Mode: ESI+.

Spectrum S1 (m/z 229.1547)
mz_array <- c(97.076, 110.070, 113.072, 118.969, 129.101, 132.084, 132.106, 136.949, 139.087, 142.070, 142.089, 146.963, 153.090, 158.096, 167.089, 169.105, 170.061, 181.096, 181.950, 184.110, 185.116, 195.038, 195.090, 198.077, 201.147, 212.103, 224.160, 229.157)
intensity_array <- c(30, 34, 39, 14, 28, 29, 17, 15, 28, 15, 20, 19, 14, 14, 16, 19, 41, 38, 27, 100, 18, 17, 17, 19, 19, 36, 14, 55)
By mass alone: 139.087 C7H11N2O+, 113.072 C5H9N2O+, 97.076 C5H9N2+. It comes off at 147 s.

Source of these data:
Sample origin: Staphylococcus aureus
Mass spectrometer: maXis
Run details: strain: JE2; treatment: monoculture; material: culture XAD16 extract; extract: methanol-water (4:1); setting: anaerobic; method: C18 reversed phase, maXis Q-TOF, ESI positive; medium: BHI with XAD16
Study: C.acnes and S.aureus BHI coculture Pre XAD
